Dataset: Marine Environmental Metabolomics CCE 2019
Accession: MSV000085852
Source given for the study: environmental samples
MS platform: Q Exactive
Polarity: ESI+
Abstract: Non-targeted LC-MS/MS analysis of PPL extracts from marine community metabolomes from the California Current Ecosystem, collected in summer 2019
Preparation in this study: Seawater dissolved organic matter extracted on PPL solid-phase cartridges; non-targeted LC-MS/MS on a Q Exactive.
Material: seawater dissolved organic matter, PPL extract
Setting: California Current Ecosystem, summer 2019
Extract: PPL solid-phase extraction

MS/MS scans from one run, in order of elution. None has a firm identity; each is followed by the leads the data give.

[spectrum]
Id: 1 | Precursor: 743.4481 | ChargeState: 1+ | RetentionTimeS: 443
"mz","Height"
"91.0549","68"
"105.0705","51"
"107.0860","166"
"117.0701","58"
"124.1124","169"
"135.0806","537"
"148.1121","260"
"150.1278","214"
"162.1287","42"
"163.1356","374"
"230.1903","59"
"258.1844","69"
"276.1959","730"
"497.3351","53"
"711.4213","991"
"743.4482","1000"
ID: Fragments with one fitting formula: 150.1278 C10H16N+, 148.1121 C10H14N+, 135.0806 C9H11O+.

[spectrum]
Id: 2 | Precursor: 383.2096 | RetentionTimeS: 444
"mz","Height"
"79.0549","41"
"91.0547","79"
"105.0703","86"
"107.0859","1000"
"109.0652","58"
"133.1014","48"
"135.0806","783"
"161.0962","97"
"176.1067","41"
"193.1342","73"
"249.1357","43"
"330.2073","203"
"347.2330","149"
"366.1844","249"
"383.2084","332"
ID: C20H32ClN2O3+; most likely C20H31ClN2O3 as [M+H]+. No structure assigned. Estimated probability 0.84.

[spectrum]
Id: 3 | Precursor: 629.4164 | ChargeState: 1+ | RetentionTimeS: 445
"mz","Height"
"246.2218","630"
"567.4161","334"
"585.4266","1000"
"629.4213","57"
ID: Best ion formula, uncertain: C36H57N2O7+. Estimated probability 0.53.

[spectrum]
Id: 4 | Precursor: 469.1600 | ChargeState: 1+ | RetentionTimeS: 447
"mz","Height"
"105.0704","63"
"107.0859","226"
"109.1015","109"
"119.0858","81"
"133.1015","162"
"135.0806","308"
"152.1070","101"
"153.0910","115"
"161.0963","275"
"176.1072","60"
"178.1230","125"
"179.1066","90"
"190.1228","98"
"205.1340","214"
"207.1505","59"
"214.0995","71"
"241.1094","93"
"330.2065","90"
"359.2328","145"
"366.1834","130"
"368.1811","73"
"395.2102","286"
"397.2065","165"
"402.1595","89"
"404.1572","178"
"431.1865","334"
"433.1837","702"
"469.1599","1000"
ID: Precursor loses HCl to 433.1837. Fragments with one fitting formula: 161.0963 C11H13O+, 135.0806 C9H11O+, 107.0859 C8H11+.

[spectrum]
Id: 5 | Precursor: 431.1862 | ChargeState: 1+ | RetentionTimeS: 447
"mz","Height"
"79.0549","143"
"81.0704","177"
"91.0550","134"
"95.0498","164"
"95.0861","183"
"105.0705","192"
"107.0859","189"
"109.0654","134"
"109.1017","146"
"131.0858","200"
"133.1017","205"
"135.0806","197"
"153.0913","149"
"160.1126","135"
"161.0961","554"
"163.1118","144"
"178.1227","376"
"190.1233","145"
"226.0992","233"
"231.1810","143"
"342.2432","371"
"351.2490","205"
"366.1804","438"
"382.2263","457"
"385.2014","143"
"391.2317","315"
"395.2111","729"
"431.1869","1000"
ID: Precursor loses HCl to 395.2111. Fragments with one fitting formula: 135.0806 C9H11O+, 133.1017 C10H13+, 131.0858 C10H11+.

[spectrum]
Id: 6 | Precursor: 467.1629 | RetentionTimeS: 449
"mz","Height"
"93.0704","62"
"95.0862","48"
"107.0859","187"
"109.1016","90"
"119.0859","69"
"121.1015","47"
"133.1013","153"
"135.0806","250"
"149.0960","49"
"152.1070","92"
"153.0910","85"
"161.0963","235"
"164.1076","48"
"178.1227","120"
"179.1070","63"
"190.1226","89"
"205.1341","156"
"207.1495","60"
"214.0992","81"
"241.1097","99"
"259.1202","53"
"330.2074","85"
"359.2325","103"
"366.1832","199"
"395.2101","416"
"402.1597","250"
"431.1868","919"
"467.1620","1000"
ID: Precursor loses HCl to 431.1868. Fragments with one fitting formula: 161.0963 C11H13O+, 135.0806 C9H11O+, 107.0859 C8H11+.

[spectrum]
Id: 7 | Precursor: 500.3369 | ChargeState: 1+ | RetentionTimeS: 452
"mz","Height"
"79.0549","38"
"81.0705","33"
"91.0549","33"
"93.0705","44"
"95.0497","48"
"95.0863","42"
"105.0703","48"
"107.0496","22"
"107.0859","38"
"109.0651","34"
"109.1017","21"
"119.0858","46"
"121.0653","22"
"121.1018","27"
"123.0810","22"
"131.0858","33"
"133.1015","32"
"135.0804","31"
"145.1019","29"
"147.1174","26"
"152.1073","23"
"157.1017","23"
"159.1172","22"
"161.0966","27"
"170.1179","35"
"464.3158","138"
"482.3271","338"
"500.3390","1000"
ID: C30H46NO5+; most likely C30H45NO5 as [M+H]+. No structure assigned. Estimated probability 0.87.

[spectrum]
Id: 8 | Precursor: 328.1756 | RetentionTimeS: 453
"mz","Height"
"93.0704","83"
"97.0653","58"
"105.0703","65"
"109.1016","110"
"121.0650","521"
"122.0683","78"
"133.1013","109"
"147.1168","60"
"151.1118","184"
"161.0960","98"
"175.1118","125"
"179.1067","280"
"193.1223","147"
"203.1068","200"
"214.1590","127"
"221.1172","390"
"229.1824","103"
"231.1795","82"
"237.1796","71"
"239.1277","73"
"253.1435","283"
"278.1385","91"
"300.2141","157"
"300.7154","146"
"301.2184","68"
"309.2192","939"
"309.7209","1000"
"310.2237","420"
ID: Best ion formula, uncertain: C16H26NO6+.

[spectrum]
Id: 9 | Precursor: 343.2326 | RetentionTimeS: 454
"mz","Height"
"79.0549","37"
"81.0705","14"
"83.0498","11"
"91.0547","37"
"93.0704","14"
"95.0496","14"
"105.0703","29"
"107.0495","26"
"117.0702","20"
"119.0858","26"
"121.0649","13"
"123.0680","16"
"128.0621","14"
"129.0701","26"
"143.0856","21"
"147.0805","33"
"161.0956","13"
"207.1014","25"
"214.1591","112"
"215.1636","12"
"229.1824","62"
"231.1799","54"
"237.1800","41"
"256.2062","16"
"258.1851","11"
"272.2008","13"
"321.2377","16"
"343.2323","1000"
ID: Fragments with one fitting formula: 105.0703 C8H9+, 91.0547 C7H7+, 79.0549 C6H7+.

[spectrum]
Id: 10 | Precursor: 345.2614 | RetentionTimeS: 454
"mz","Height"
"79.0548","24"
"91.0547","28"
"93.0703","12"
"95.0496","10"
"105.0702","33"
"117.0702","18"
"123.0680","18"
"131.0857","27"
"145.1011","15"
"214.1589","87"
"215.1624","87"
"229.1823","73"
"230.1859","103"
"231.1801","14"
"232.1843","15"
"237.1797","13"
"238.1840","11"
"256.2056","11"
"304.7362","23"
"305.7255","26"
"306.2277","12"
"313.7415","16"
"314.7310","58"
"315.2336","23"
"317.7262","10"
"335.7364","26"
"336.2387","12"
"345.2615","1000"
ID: Fragments with one fitting formula: 131.0857 C10H11+, 105.0702 C8H9+, 91.0547 C7H7+.

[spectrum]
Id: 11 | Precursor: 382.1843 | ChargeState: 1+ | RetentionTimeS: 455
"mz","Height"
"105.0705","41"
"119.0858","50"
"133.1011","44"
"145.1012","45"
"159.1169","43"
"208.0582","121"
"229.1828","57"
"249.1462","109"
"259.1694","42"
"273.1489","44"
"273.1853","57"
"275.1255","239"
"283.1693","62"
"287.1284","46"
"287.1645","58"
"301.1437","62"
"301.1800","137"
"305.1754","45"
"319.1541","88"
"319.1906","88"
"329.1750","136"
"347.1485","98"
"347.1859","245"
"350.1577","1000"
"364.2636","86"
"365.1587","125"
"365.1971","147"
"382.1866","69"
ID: Precursor loses NH3 to 365.1587. Fragments with one fitting formula: 119.0858 C9H11+.

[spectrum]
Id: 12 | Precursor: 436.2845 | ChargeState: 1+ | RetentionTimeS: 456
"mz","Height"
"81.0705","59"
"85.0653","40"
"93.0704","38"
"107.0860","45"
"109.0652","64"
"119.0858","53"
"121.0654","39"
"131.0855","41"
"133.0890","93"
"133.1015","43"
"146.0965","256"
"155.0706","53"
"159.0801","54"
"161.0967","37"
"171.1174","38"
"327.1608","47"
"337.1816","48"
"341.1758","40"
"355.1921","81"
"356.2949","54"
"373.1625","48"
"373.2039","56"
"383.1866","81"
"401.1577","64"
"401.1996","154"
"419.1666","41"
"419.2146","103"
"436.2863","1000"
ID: Best ion formula, uncertain: C28H38NO3+. Estimated probability 0.72.

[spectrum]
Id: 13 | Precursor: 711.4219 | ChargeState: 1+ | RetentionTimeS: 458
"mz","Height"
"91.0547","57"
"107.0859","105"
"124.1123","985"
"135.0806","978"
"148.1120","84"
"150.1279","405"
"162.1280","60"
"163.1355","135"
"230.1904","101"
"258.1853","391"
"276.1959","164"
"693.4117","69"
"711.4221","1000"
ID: Fragments with one fitting formula: 150.1279 C10H16N+, 135.0806 C9H11O+, 124.1123 C8H14N+.

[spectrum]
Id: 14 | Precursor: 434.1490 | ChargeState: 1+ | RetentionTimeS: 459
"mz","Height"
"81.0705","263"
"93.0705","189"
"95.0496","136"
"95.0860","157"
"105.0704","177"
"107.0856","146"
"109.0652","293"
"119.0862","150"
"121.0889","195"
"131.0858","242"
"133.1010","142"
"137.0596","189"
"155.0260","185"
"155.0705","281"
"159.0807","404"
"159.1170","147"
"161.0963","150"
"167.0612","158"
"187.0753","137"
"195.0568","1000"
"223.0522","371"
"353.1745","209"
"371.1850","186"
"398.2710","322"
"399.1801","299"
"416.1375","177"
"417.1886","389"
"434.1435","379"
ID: Fragments with one fitting formula: 159.0807 C11H11O+, 155.0705 C8H11O3+, 109.0652 C7H9O+.

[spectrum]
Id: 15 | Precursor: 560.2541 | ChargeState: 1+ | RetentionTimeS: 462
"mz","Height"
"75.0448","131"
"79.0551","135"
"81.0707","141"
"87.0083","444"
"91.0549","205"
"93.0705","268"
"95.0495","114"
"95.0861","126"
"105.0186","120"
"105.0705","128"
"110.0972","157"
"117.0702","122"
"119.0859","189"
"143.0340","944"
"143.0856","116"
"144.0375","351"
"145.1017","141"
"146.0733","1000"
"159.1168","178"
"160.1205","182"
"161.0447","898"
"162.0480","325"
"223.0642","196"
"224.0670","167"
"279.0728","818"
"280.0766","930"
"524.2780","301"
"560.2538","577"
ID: Precursor loses HCl to 524.2780. Fragments with one fitting formula: 93.0705 C7H9+, 91.0549 C7H7+, 87.0083 C3H3O3+.

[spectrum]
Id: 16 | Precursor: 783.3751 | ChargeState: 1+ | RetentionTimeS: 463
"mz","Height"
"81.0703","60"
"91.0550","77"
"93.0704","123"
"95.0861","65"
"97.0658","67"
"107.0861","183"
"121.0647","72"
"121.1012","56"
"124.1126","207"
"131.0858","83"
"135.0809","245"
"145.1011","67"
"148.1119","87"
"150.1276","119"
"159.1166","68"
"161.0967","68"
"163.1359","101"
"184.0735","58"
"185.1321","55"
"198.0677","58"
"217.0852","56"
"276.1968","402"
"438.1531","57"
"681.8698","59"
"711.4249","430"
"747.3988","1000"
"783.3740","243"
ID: Fragments with one fitting formula: 135.0809 C9H11O+, 124.1126 C8H14N+, 107.0861 C8H11+.

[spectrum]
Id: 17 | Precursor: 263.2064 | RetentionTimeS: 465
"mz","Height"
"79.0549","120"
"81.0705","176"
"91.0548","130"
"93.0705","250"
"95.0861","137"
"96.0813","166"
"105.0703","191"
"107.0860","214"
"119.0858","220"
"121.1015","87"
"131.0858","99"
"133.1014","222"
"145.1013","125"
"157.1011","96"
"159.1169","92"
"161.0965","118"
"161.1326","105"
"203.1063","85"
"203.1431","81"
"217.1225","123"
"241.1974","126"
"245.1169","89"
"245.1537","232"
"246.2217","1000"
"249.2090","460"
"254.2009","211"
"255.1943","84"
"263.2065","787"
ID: Not annotated.

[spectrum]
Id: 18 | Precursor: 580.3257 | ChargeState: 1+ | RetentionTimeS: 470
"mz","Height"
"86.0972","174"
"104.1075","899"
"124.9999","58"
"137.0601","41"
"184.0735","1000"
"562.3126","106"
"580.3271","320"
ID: Tentative formulas, best first: C34H46NO7+ 0.54; C27H51NO10P+ 0.34. Fragments with one fitting formula: 104.1075 C5H14NO+, 86.0972 C5H12N+.

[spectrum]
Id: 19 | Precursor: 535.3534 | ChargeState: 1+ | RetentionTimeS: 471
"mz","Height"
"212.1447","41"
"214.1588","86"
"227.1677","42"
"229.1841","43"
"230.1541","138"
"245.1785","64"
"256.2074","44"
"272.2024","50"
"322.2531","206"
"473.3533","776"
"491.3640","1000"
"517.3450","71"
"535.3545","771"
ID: Best ion formula, uncertain: C33H47N2O4+. Estimated probability 0.75.
